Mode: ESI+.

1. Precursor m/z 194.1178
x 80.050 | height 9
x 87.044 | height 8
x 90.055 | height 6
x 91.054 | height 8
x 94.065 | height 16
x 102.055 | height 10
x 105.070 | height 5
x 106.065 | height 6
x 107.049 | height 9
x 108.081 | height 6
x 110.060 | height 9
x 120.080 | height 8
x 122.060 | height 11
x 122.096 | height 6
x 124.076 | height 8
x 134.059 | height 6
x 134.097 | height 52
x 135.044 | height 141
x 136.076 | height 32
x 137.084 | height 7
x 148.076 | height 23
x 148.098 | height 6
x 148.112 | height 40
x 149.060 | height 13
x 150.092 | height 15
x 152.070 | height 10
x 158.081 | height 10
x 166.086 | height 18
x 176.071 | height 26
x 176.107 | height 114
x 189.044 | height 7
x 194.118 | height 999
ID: Composition C11H16NO2+; not identified further. A better scan would help confirm this. Confidence 0.97. It comes off at 0.7 min.
Peaks: 80.050 = C5H6N+ | 87.044 = C4H7O2+ | 90.055 = C3H8NO2+ | 91.054 = C7H7+ | 94.065 = C6H8N+ | 102.055 = C4H8NO2+ | 106.065 = C7H8N+ | 107.049 = C7H7O+ | 108.081 = C7H10N+ | 110.060 = C6H8NO+ | 120.080 = C8H10N+ | 122.060 = C7H8NO+ | 122.096 = C8H12N+ | 124.076 = C7H10NO+ | 134.059 = C8H8NO+ | 134.097 = C9H12N+ | 135.044 = C8H7O2+ | 136.076 = C8H10NO+ | 148.076 = C9H10NO+ | 148.112 = C10H14N+ | 149.060 = C9H9O2+ | 150.092 = C9H12NO+ | 152.070 = C8H10NO2+ | 166.086 = C9H12NO2+ | 176.107 = C11H14NO+ | 194.118 = C11H16NO2+ precursor

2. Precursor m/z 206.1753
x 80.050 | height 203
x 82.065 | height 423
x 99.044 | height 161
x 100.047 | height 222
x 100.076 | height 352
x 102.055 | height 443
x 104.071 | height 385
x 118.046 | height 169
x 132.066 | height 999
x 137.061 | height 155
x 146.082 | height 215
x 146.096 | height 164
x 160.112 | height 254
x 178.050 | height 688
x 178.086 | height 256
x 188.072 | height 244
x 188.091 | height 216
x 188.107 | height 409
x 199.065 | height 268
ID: C10H24NO3+; most likely C10H23NO3 as [M+H]+. No structure assigned. It comes off at 0.9 min.

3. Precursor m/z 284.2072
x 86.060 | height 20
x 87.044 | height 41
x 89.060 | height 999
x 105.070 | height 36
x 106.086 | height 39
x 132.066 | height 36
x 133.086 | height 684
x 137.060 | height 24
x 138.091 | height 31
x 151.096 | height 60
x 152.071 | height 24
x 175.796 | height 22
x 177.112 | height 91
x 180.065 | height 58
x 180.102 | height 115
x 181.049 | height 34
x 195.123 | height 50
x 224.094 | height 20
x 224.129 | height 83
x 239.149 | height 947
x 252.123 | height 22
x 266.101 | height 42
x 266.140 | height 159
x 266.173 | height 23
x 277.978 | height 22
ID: [M+NH4]+ of C12H26O6; best candidate, uncertain: 3,6,9,12,15-Pentaoxaheptadecan-1-ol, CCOCCOCCOCCOCCOCCO. Likely class: Organooxygen compounds. Confidence 0.53. It comes off at 0.7 min.
Possible structures for C12H26O6 [M+NH4]+ (probability): 0.53 3,6,9,12,15-Pentaoxaheptadecan-1-ol, CCOCCOCCOCCOCCOCCO | 0.47 not listed
Peaks: 87.044 = C4H7O2+ | 89.060 = C4H9O2+ | 133.086 = C6H13O3+ | 151.096 = C6H15O4+ | 195.123 = C8H19O5+ | 239.149 = C10H23O6+

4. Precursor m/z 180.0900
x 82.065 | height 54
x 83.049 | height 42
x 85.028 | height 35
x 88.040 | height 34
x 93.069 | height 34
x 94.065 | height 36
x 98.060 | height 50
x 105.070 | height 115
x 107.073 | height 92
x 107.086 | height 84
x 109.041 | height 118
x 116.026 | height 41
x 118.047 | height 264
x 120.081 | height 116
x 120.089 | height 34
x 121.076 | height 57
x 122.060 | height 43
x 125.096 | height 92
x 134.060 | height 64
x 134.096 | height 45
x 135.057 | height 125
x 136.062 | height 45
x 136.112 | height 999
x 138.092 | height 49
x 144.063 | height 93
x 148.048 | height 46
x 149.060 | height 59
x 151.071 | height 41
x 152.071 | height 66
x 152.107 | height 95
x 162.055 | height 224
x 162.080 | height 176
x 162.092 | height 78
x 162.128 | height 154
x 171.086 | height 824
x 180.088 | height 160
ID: Losses from the precursor: H2O to 162.080. By mass alone: 152.071 C8H10NO2+, 121.076 C7H9N2+, 120.081 C8H10N+, 107.086 C8H11+, 105.070 C8H9+. It comes off at 0.9 min.

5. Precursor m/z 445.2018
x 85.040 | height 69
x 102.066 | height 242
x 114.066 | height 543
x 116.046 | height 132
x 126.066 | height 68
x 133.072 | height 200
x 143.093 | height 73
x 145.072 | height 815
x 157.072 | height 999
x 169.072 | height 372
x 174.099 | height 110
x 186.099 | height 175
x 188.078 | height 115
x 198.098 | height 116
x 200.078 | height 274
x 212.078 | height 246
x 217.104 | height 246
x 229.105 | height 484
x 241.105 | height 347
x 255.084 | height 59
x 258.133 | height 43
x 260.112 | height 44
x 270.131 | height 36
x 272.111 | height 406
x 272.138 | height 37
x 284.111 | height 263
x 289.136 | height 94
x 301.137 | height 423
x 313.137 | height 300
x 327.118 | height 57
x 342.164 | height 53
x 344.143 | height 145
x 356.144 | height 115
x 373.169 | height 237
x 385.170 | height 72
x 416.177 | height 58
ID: By mass alone: 169.072 C6H9N4O2+, 143.093 C5H11N4O+, 126.066 C5H8N3O+, 114.066 C4H8N3O+, 102.066 C3H8N3O+, 85.040 C3H5N2O+. Candidate ion formulas, none certain: C21H29N6O3S+ 0.36. It comes off at 0.7 min.

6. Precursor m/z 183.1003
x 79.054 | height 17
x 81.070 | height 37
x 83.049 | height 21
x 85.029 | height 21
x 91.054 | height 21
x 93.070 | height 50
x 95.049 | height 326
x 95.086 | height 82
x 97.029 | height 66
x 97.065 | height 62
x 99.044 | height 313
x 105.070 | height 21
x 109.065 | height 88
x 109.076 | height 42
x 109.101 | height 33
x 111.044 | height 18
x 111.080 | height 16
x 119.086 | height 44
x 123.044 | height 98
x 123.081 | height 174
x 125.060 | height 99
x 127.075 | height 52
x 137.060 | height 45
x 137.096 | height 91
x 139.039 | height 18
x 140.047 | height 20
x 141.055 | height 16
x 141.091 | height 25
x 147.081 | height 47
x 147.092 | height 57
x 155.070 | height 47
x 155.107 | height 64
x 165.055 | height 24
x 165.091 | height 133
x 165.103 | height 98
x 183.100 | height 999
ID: Losses from the precursor: H2O to 165.091. By mass alone: 155.107 C9H15O2+, 155.070 C8H11O3+, 141.091 C8H13O2+, 141.055 C7H9O3+, 139.039 C7H7O3+, 137.096 C9H13O+, 127.075 C7H11O2+, 125.060 C7H9O2+, 123.081 C8H11O+, 123.044 C7H7O2+, 119.086 C9H11+, 111.044 C6H7O2+, 109.101 C8H13+, 109.076 C6H9N2+, 109.065 C7H9O+, 105.070 C8H9+, 99.044 C5H7O2+, 97.065 C6H9O+, 97.029 C5H5O2+, 95.086 C7H11+, 95.049 C6H7O+, 93.070 C7H9+, 91.054 C7H7+, 85.029 C4H5O2+, 83.049 C5H7O+, 81.070 C6H9+, 79.054 C6H7+. It comes off at 0.8 min.

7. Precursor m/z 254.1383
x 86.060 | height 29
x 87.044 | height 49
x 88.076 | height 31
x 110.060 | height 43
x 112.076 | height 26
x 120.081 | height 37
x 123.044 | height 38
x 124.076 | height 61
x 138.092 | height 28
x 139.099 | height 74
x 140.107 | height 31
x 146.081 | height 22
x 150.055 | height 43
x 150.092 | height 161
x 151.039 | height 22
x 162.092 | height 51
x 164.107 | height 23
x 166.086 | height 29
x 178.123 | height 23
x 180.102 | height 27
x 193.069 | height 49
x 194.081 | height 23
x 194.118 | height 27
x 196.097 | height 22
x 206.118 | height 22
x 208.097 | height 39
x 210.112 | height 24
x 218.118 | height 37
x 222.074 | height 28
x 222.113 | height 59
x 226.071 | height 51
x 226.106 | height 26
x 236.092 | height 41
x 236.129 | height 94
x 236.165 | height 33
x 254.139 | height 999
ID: Ion formula probably C13H20NO4+. Another ion of the same compound would help confirm this. Confidence 0.87. It comes off at 0.6 min.
Peaks: 86.060 = C4H8NO+ | 87.044 = C4H7O2+ | 88.076 = C4H10NO+ | 110.060 = C6H8NO+ | 112.076 = C6H10NO+ | 120.081 = C8H10N+ | 123.044 = C7H7O2+ | 124.076 = C7H10NO+ | 138.092 = C8H12NO+ | 140.107 = C8H14NO+ | 146.081 = C6H12NO3+ | 150.055 = C8H8NO2+ | 150.092 = C9H12NO+ | 151.039 = C8H7O3+ | 162.092 = C10H12NO+ | 164.107 = C10H14NO+ | 166.086 = C9H12NO2+ | 178.123 = C11H16NO+ | 180.102 = C10H14NO2+ | 194.081 = C10H12NO3+ | 194.118 = C11H16NO2+ | 196.097 = C10H14NO3+ | 206.118 = C12H16NO2+ | 208.097 = C11H14NO3+ | 210.112 = C11H16NO3+ | 218.118 = C13H16NO2+ | 222.113 = C12H16NO3+ | 236.129 = C13H18NO3+ | 254.139 = C13H20NO4+ precursor

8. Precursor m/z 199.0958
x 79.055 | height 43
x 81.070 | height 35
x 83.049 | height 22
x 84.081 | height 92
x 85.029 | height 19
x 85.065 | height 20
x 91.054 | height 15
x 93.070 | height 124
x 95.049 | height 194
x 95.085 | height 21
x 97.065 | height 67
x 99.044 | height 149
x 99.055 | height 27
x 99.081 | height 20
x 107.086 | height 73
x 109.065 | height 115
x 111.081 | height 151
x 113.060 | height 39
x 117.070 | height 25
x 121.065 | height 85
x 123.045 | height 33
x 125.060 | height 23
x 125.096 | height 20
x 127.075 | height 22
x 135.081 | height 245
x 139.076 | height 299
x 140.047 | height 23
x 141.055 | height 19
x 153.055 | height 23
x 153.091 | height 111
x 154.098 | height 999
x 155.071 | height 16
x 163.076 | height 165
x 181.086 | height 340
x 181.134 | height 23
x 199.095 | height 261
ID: C10H15O4+; most likely C10H14O4 as [M+H]+. No structure assigned. Confidence 0.84. It comes off at 0.6 min.
Peaks: 79.055 = C6H7+ | 93.070 = C7H9+ | 95.049 = C6H7O+ | 97.065 = C6H9O+ | 99.044 = C5H7O2+ | 107.086 = C8H11+ | 109.065 = C7H9O+ | 111.081 = C7H11O+ | 121.065 = C8H9O+ | 135.081 = C9H11O+ | 139.076 = C8H11O2+ | 153.091 = C9H13O2+ | 163.076 = C10H11O2+ | 181.086 = C10H13O3+ | 199.095 = C10H15O4+ precursor

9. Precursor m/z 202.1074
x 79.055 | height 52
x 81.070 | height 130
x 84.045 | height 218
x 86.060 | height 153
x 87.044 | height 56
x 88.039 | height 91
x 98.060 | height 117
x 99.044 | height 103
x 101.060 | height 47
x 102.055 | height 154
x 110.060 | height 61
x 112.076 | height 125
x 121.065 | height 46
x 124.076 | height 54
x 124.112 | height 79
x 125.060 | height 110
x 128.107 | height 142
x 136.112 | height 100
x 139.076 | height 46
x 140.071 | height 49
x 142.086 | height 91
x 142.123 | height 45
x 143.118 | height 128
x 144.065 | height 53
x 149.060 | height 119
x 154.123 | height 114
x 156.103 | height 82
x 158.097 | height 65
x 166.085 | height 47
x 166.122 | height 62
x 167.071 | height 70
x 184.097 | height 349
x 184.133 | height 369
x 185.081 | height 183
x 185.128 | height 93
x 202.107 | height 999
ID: Composition C9H16NO4+; not identified further. Confidence 0.99. It comes off at 0.9 min.
Peaks: 79.055 = C6H7+ | 81.070 = C6H9+ | 84.045 = C4H6NO+ | 86.060 = C4H8NO+ | 87.044 = C4H7O2+ | 88.039 = C3H6NO2+ | 98.060 = C5H8NO+ | 99.044 = C5H7O2+ | 101.060 = C5H9O2+ | 102.055 = C4H8NO2+ | 110.060 = C6H8NO+ | 112.076 = C6H10NO+ | 121.065 = C8H9O+ | 124.076 = C7H10NO+ | 124.112 = C8H14N+ | 125.060 = C7H9O2+ | 128.107 = C7H14NO+ | 139.076 = C8H11O2+ | 140.071 = C7H10NO2+ | 142.086 = C7H12NO2+ | 144.065 = C6H10NO3+ | 149.060 = C9H9O2+ | 156.103 = C8H14NO2+ | 167.071 = C9H11O3+ | 184.097 = C9H14NO3+ | 185.081 = C9H13O4+ | 202.107 = C9H16NO4+ precursor

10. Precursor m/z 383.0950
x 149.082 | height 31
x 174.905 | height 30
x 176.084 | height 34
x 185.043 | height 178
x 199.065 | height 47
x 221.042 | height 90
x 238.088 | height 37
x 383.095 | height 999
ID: Likely COc1cc(C(=O)OC2OC(CO)C(O)C(O)C2O)cc(O)c1OC or a close isomer (C15H20O10, [M+Na]+). Confidence 0.72. It comes off at 0.9 min.
Possible structures for C15H20O10 [M+Na]+ (probability): 0.04 Benzoic acid + 1O, 2MeO, O-Hex, COc1cc(C(=O)OC2OC(CO)C(O)C(O)C2O)cc(OC)c1O | 0.04 Glucosyringic acid, COc1cc(C(=O)O)cc(OC)c1OC1OC(CO)C(O)C(O)C1O | 0.03 COc1cc(C(=O)OC2OC(CO)C(O)C(O)C2O)cc(O)c1OC | 0.89 not listed
Peaks: 149.082 = C6H13O4+ | 176.084 = C11H12O2+• | 185.043 = C6H10NaO5+ | 221.042 = C9H10NaO5+ | 383.095 = C15H20NaO10+ precursor

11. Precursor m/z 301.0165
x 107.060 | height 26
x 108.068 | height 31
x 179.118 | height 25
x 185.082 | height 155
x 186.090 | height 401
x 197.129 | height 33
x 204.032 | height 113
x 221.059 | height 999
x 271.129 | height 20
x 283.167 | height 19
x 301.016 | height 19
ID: Losses from the precursor: SO3 to 221.059. Candidate ion formulas, none certain: C10H10ClN4O3S+ 0.12. It comes off at 0.6 min.

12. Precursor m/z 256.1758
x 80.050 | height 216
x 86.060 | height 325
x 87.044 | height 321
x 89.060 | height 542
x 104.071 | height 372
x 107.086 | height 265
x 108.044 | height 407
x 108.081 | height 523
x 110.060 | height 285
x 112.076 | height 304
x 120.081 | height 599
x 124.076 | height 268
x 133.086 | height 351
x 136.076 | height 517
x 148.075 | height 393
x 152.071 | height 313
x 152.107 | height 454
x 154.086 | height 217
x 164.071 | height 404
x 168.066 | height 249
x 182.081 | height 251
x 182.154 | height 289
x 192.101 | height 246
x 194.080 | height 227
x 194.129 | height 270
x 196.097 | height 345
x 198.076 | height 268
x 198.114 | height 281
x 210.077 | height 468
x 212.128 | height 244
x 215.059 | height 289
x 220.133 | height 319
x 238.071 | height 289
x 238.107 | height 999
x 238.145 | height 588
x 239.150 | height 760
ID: Ion formula probably C10H26NO6+. Another ion of the same compound would help confirm this. It comes off at 0.7 min.

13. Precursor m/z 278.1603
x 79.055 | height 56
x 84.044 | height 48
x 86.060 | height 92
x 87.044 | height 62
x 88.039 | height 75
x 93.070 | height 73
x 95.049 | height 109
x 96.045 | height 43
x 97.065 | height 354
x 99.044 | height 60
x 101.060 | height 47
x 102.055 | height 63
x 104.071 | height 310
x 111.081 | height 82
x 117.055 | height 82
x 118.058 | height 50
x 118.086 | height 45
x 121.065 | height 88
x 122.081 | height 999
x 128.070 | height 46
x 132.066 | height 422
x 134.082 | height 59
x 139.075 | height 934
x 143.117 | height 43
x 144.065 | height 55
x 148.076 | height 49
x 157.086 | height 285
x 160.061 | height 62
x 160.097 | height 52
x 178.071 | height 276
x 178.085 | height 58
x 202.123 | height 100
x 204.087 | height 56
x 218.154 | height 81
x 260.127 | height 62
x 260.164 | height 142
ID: Ion formula probably C12H24NO6+. Another ion of the same compound would help confirm this. Confidence 0.52. It comes off at 0.7 min.
Peaks: 79.055 = C6H7+ | 87.044 = C4H7O2+ | 93.070 = C7H9+ | 95.049 = C6H7O+ | 97.065 = C6H9O+ | 99.044 = C5H7O2+ | 101.060 = C5H9O2+ | 111.081 = C7H11O+ | 117.055 = C5H9O3+ | 121.065 = C8H9O+ | 139.075 = C8H11O2+ | 157.086 = C8H13O3+ | 160.061 = C6H10NO4+ | 160.097 = C7H14NO3+ | 178.071 = C6H12NO5+ | 204.087 = C8H14NO5+

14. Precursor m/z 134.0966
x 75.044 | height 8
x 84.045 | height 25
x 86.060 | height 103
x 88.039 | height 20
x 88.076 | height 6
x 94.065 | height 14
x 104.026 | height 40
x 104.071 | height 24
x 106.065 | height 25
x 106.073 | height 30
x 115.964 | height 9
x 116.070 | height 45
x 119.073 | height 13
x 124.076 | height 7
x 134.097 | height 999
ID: C9H12N+; most likely C9H11N as [M+H]+. No structure assigned. It comes off at 0.8 min.

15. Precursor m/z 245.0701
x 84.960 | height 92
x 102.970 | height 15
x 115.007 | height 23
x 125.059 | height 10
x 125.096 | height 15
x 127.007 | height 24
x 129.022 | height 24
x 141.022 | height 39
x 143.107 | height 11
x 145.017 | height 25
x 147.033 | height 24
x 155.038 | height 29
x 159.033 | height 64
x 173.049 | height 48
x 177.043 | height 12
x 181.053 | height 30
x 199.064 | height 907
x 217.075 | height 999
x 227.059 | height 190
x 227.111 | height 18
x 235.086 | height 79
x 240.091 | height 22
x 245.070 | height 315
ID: Reads as metal adduct ion. Confidence 0.85. It comes off at 0.9 min.

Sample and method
Organism listed for the study: Homo sapiens
Acquired on: Q Exactive
Study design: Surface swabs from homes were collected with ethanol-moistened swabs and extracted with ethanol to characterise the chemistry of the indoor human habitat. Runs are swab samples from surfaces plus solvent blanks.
Material: surface swab
Setting: house
Extract: ethanol
Title: Homechem LCMS data
Tags: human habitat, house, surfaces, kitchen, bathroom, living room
